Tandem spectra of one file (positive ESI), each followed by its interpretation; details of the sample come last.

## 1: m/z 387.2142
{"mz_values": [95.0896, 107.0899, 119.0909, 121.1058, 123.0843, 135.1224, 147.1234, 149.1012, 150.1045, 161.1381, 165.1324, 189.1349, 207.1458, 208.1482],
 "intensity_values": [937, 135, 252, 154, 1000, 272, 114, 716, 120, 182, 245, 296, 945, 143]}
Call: Fragments with one fitting formula: 147.1234 C5H15N4O+. RT = 2.8 min

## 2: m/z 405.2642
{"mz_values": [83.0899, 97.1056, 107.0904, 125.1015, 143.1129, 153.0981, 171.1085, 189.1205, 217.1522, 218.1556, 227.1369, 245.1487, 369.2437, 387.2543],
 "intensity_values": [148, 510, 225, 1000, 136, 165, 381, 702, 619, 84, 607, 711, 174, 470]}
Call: Best ion formula, uncertain: C24H37O5+. This scan alone may not settle the call. Much of the strong signal is not assigned to this ion. RT = 4.7 min

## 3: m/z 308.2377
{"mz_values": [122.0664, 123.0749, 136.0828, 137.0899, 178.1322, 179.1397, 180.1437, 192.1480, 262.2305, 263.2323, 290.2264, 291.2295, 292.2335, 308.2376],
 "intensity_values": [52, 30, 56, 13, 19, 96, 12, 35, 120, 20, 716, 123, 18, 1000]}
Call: Losses from the precursor: H2O to 290.2264, CH2O2 to 262.2305. RT = 4.2 min

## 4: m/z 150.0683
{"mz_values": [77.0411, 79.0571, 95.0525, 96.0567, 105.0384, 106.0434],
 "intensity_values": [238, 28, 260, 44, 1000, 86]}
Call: Best ion formula, uncertain: C7H8N3O+. This scan alone may not settle the call. Much of the strong signal is not assigned to this ion. RT = 2.7 min

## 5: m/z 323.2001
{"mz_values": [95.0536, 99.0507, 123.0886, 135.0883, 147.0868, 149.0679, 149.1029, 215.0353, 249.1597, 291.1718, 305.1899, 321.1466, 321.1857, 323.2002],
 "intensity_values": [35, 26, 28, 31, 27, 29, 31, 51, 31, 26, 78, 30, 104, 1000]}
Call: Losses from the precursor: H2O to 305.1899, CH4O to 291.1718. RT = 4.1 min

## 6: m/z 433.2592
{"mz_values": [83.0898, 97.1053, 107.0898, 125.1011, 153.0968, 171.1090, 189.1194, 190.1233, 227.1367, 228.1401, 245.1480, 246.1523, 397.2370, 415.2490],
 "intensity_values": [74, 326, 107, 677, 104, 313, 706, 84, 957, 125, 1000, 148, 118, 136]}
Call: Losses from the precursor: H2O to 415.2490, 2 H2O to 397.2370. RT = 4.8 min

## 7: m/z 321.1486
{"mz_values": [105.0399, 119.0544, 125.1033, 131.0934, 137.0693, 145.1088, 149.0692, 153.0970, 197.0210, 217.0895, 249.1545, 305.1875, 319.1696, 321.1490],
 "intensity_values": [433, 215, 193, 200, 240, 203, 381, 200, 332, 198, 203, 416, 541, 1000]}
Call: The ion is C19H22NaO3+. This ion alone may not settle the call. Much of the strong signal is not assigned to this ion. RT = 4.1 min

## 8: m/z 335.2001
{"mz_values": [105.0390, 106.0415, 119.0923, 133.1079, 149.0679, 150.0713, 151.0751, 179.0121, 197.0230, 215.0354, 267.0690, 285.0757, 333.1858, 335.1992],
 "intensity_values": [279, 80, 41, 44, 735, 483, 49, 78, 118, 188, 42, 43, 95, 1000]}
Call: Tentative formulas, best first: C15H31N2O4S+, score 0.08. RT = 3.9 min

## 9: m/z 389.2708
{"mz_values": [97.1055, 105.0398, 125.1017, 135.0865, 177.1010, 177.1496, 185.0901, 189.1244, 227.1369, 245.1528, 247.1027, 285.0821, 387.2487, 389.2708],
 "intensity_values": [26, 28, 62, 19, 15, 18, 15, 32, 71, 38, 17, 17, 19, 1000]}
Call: Best ion formula, uncertain: C24H37O4+. This scan alone may not settle the call. RT = 4.2 min

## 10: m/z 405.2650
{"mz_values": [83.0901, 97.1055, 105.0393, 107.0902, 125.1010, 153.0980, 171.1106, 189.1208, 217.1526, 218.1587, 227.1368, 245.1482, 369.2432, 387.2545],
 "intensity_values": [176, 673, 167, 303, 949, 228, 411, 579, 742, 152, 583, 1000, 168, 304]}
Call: Best ion formula, uncertain: C24H37O5+. This scan alone may not settle the call. Much of the strong signal is not assigned to this ion. RT = 4.7 min

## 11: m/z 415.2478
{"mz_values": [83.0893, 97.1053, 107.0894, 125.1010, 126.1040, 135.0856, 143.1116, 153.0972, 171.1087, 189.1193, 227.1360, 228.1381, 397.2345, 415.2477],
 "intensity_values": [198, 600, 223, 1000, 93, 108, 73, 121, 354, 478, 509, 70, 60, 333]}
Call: Best ion formula, uncertain: C23H36NaO5+. This ion alone may not settle the call. Much of the strong signal is not assigned to this ion. RT = 4.9 min

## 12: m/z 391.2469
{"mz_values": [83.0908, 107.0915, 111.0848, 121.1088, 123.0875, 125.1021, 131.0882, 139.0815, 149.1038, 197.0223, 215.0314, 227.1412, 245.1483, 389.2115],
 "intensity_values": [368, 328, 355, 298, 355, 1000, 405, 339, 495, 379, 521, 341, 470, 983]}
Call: Best ion formula, uncertain: C21H36NaO5+. This ion alone may not settle the call. Much of the strong signal is not assigned to this ion. RT = 4.5 min

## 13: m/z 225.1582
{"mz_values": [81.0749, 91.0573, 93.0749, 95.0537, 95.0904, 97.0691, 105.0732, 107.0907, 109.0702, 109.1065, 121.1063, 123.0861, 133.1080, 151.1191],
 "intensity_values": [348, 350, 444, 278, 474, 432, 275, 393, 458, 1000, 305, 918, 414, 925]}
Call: No annotation. RT = 3.3 min

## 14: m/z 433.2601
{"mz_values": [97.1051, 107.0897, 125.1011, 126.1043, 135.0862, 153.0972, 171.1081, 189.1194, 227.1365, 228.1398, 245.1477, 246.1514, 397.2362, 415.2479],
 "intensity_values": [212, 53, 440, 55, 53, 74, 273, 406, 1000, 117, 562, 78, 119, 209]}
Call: Losses from the precursor: H2O to 415.2479, 2 H2O to 397.2362. RT = 4.9 min

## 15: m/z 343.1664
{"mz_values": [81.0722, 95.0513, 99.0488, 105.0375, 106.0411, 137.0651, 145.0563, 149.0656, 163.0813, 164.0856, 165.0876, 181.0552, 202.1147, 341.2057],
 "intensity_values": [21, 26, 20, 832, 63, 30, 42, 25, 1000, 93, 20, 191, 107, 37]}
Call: Best ion formula, uncertain: C19H23N2O4+. This scan alone may not settle the call. Much of the strong signal is not assigned to this ion. RT = 2.9 min

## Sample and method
Sample origin: Homo sapiens
MS platform: maXis
Study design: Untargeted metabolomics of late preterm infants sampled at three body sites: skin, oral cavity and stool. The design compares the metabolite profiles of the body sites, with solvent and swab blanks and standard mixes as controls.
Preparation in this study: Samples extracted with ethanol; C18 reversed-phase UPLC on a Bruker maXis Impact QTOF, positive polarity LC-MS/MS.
Clinical group: healthy late preterm infant
Material: oral cavity swab
Method: C18 RP-UPLC maXis Impact positive mode
